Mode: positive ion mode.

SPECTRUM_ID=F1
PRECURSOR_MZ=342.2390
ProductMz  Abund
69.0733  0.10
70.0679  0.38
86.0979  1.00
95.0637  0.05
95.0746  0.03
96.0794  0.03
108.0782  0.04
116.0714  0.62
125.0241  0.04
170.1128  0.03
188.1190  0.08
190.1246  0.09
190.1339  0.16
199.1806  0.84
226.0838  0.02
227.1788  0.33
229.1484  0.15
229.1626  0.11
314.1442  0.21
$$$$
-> Best ion formula, uncertain: C17H32N3O4+. This ion alone may not settle the call. Much of the strong signal is not assigned to this ion. Retention time: 488 s.

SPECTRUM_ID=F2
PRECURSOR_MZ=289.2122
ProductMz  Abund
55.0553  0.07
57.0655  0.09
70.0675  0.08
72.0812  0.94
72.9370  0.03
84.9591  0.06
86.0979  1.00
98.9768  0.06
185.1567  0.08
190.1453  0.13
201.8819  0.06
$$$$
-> By mass alone: 72.0812 C4H10N+, 55.0553 C4H7+. No formula scored well. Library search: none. Retention time: 487 s.

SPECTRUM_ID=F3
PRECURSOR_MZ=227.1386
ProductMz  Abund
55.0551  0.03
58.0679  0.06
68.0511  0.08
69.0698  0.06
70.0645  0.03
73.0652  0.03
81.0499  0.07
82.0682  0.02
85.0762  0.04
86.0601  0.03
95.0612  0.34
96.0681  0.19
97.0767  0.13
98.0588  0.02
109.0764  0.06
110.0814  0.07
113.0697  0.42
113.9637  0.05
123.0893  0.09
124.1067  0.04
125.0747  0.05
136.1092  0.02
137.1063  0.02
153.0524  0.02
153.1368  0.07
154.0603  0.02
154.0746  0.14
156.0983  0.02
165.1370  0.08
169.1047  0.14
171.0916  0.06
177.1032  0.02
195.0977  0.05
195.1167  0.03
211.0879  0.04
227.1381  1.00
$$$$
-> Best ion formula, uncertain: C11H19N2O3+. This spectrum alone may not be enough to confirm it. Retention time: 490 s.

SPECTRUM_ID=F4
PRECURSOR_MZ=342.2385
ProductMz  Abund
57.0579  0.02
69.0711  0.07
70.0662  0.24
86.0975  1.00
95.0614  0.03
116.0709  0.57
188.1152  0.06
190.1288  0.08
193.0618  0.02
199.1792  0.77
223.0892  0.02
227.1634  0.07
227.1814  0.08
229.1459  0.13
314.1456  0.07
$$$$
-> [M+H]+ of C17H31N3O4; a weak lead is Ile-Ile-Pro, CCC(C)C(N)C(=O)NC(C(=O)N1CCCC1C(=O)O)C(C)CC or something close to it. Likely class: Carboxylic acids and derivatives. Retention time: 490 s.
Possible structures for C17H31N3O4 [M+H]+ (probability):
  Ile-Ile-Pro, CCC(C)C(N)C(=O)NC(C(=O)N1CCCC1C(=O)O)C(C)CC: 0.12
  Ile-Leu-Pro, CCC(C)C(N)C(=O)NC(CC(C)C)C(=O)N1CCCC1C(=O)O: 0.08
  Leu-Ile-Pro, CCC(C)C(NC(=O)C(N)CC(C)C)C(=O)N1CCCC1C(=O)O: 0.05
  Leu-Leu-Pro, CC(C)CC(N)C(=O)NC(CC(C)C)C(=O)N1CCCC1C(=O)O: 0.05
  none of these: 0.70

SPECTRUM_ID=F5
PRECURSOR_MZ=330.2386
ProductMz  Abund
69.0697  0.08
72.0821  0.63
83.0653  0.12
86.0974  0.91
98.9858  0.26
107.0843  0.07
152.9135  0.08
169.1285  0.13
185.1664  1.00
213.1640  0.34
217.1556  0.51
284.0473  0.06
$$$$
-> Likely formula C16H31N3O4 ([M+H]+, ion C16H32N3O4+). This scan alone may not settle the call. Retention time: 489 s.
Possible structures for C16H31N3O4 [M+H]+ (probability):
  Leu-Val-Val, CC(C)CC(N)C(=O)NC(C(=O)NC(C(=O)O)C(C)C)C(C)C: 0.10
  Ile-Val-Val, CCC(C)C(N)C(=O)NC(C(=O)NC(C(=O)O)C(C)C)C(C)C: 0.05
  Val-Ile-Val, CCC(C)C(NC(=O)C(N)C(C)C)C(=O)NC(C(=O)O)C(C)C: 0.04
  Val-Leu-Val, CC(C)CC(NC(=O)C(N)C(C)C)C(=O)NC(C(=O)O)C(C)C: 0.03
  none of these: 0.78

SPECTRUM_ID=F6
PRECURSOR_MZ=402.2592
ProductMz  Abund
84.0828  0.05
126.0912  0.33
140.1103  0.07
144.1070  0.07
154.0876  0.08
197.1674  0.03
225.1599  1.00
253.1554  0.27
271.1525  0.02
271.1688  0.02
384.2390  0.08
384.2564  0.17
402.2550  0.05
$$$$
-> Best ion formula, uncertain: C19H36N3O6+. Retention time: 490 s.

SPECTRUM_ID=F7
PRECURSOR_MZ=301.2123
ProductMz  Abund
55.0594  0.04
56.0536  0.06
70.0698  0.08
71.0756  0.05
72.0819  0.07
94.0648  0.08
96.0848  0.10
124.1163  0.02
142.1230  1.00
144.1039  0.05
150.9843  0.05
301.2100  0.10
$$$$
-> Likely formula C15H28N2O4 ([M+H]+, ion C15H29N2O4+). Likely class: Carboxylic acids and derivatives. Retention time: 489 s.

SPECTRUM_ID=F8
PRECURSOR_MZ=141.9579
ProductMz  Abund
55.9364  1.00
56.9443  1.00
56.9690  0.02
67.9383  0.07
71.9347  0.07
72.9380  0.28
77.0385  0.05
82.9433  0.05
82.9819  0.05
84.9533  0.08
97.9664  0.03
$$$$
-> Reads as inorganic or metal-containing ion. Retention time: 491 s.

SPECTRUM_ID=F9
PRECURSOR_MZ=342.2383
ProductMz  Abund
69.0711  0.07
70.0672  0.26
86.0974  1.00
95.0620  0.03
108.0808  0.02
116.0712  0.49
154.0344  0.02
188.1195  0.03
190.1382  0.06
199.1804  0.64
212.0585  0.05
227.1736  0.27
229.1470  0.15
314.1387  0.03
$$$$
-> [M+H]+ of C17H31N3O4; a weak lead is Ile-Ile-Pro, CCC(C)C(N)C(=O)NC(C(=O)N1CCCC1C(=O)O)C(C)CC or something close to it. Likely class: Carboxylic acids and derivatives. Retention time: 492 s.
Possible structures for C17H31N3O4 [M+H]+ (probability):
  Ile-Ile-Pro, CCC(C)C(N)C(=O)NC(C(=O)N1CCCC1C(=O)O)C(C)CC: 0.13
  Ile-Leu-Pro, CCC(C)C(N)C(=O)NC(CC(C)C)C(=O)N1CCCC1C(=O)O: 0.08
  Leu-Ile-Pro, CCC(C)C(NC(=O)C(N)CC(C)C)C(=O)N1CCCC1C(=O)O: 0.05
  Leu-Leu-Pro, CC(C)CC(N)C(=O)NC(CC(C)C)C(=O)N1CCCC1C(=O)O: 0.05
  none of these: 0.69

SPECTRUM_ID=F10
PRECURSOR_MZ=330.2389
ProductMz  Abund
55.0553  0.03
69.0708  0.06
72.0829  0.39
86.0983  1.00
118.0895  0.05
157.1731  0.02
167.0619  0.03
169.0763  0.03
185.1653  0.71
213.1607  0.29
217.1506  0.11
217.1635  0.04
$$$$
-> The ion is C16H32N3O4+. This scan alone may not settle the call. Much of the strong signal is not assigned to this ion. Retention time: 487 s.

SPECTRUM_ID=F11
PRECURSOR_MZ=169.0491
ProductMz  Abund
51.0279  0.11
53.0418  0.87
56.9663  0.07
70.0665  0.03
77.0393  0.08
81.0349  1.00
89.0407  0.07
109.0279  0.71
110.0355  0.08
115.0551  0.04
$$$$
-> Mass differences fit C2H4O2 to 109.0279. By mass alone: 77.0393 C6H5+. No formula scored well. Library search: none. Retention time: 490 s.

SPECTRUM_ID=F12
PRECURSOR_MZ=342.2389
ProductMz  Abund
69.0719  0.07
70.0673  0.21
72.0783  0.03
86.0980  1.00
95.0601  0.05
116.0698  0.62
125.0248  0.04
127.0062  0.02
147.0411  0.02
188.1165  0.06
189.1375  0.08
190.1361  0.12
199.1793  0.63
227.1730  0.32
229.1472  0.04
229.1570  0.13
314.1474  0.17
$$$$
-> Best ion formula, uncertain: C17H32N3O4+. This ion alone may not settle the call. Much of the strong signal is not assigned to this ion. Retention time: 489 s.

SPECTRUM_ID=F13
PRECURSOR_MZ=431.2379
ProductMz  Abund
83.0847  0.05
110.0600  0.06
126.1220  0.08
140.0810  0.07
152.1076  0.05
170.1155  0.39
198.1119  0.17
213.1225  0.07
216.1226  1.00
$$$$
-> The ion at 216.1226 would be the monomer if this is a proton-bound dimer. By mass alone: 83.0847 C6H11+. No formula scored well. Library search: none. Retention time: 487 s.

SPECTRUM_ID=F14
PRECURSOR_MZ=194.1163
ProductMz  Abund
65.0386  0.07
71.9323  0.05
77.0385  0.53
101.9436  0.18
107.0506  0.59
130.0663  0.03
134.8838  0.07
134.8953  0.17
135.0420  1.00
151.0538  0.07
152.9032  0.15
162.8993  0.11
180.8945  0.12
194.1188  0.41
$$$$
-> By mass alone: 77.0385 C6H5+, 65.0386 C5H5+. No formula scored well. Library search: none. Retention time: 491 s.

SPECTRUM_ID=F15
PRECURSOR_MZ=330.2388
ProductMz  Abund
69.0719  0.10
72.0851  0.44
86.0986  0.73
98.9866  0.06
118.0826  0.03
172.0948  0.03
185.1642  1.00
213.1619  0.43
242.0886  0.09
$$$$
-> The ion is C16H32N3O4+. This scan alone may not settle the call. Much of the strong signal is not assigned to this ion. Retention time: 488 s.

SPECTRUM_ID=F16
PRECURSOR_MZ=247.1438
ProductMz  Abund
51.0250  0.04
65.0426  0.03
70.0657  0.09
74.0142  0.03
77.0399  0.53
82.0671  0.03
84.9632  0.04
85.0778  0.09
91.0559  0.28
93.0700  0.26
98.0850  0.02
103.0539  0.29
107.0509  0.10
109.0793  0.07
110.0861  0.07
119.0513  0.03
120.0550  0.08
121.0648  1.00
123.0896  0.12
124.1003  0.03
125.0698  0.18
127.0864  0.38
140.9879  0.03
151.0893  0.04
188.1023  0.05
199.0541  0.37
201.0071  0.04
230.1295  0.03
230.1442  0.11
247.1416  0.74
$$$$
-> By mass alone: 103.0539 C8H7+, 93.0700 C7H9+, 77.0399 C6H5+, 70.0657 C4H8N+. No formula scored well. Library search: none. Retention time: 491 s.

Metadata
Source given for the study: vinegar
Instrument: Agilent 5977B,  TripleTOF5600
Sample metadata: material: commercial vinegar
Dataset: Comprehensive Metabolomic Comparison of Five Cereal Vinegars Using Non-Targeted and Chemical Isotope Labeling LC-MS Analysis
